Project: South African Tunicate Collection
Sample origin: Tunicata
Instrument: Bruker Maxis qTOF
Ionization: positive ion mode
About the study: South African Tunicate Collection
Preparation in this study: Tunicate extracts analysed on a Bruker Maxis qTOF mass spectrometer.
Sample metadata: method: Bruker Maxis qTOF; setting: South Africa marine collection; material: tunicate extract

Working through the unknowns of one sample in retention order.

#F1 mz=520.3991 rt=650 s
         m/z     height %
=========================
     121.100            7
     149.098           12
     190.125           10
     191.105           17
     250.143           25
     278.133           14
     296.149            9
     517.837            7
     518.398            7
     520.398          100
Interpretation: Best ion formula, uncertain: C31H54NO5+. A better scan would help confirm this.

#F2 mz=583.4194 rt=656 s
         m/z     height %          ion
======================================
     151.076           18   C9H11O2+
     161.060           42   C10H9O2+
     179.070           49  C10H11O3+
     197.081           17  C10H13O4+
     207.065           23  C11H11O4+
     225.075          100  C11H13O5+
     226.078           26
     281.139           37  C15H21O5+
     299.147           31  C15H23O6+
     411.276           33  C23H39O6+
Interpretation: C33H59O8+; most likely C33H58O8 as [M+H]+. No structure assigned. This ion alone may not settle the call. Estimated probability 0.73.

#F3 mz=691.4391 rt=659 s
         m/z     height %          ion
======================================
     205.087           25  C12H13O3+
     233.081           17  C13H13O4+
     251.091           41
     519.290            9 C27H44NaO8+
     576.347            8
     628.453            8
     631.417           10 C35H60NaO8+ (loss of C2H4O2)
     688.475           61
     689.477           44
     691.438          100 C37H64NaO10+ precursor
Interpretation: Best ion formula, uncertain: C37H64NaO10+. A better scan would help confirm this. Estimated probability 0.55.

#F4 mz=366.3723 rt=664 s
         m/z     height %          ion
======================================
     130.120            5
     199.966            4
     284.295           59 C18H38NO+ (loss of C6H10)
     285.300           14
     366.371          100 C24H48NO+ precursor
Interpretation: [M+H]+ of C24H47NO; a weak lead is N-cyclohexyloctadecanamide, CCCCCCCCCCCCCCCCCC(=O)NC1CCCCC1 or something close to it. Estimated probability 0.66.
Structure candidates for C24H47NO [M+H]+, most likely first: N-cyclohexyloctadecanamide, CCCCCCCCCCCCCCCCCC(=O)NC1CCCCC1: 0.66; not listed: 0.34

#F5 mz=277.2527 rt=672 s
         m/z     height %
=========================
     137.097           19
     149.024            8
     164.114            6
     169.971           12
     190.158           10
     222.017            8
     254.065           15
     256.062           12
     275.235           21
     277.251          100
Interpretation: Best ion formula, uncertain: C19H33O+.

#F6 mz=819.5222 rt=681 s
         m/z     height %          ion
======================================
     277.105           18 C13H18NaO5+
     287.085           19
     305.103           23
     323.112           39
     757.535           14
     759.504           24 C42H72NaO10+ (loss of C2H4O2)
     760.505           15
     816.561           38
     817.562           26
     819.524          100 C44H76NaO12+ precursor
Interpretation: C44H76NaO12+; most likely C44H76O12 as [M+Na]+. No structure assigned. Estimated probability 0.76.

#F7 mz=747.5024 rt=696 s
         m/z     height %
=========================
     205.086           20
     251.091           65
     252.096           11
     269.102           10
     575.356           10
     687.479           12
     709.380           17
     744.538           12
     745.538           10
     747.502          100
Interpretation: Candidate ion formulas, none certain: C43H71O10+ 0.14. Mass differences fit C2H4O2 to 687.479.

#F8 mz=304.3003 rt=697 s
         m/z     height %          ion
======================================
      91.054            4      C7H7+
      96.943            5
     133.097            7
     205.151            5
     212.236           23 C14H30N+ (loss of C7H8)
     300.766            5
     304.300          100 C21H38N+ precursor
Interpretation: [M]+ of C21H38N; a weak lead is Benzododecinium, CCCCCCCCCCCC[N+](C)(C)Cc1ccccc1 or something close to it. Likely class: Benzene and substituted derivatives. Estimated probability 0.62.
Structure candidates for C21H38N [M]+, most likely first: Benzododecinium, CCCCCCCCCCCC[N+](C)(C)Cc1ccccc1: 0.62; benzyl-decyl-diethylazanium, CCCCCCCCCC[N+](CC)(CC)Cc1ccccc1: 0.08; benzyl-(2,4-diethyloctyl)-dimethylazanium, CCCCC(CC)CC(CC)C[N+](C)(C)Cc1ccccc1: 0.04; not listed: 0.26

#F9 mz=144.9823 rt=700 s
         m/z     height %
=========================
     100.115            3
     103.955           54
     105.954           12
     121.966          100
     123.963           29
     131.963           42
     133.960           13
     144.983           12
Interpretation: Reads as inorganic or metal-containing ion. Estimated probability 0.80.

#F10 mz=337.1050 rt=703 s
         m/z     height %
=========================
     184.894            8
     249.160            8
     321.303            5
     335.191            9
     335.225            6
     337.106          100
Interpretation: Best ion formula, uncertain: C18H18NaO5+.

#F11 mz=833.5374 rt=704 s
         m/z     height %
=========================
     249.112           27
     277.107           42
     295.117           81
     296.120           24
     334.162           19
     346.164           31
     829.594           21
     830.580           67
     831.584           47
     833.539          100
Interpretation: No annotation.

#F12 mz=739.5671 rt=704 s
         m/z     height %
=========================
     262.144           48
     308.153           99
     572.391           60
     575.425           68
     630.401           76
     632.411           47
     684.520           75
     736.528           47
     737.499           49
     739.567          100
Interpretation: Not annotated.

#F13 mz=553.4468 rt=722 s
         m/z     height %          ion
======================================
     107.046           10
     109.065           60     C7H9O+
     137.058           11
     153.056           23    C8H9O3+
     181.050          100    C9H9O4+
     182.052           15
     199.059           73   C9H11O5+
     311.186           10  C17H27O5+
     550.625           27
     551.635           26
Interpretation: Best ion formula, uncertain: C33H61O6+. This ion alone may not settle the call. Estimated probability 0.59.

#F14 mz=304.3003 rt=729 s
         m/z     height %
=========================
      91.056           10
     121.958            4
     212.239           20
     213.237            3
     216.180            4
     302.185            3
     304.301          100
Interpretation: Ion formula C21H38N+; adduct and structure open. A better scan would help confirm this.

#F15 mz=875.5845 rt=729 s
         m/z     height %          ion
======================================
     231.110           14
     277.110           12  C15H17O5+
     305.100           13 C14H18NaO6+
     323.112           33
     324.117           12
     812.601           16
     815.563           18 C46H80NaO10+ (loss of C2H4O2)
     872.622           69
     873.624           36
     875.586          100 C48H84NaO12+ precursor
Interpretation: Best ion formula, uncertain: C48H84NaO12+. Estimated probability 0.57.
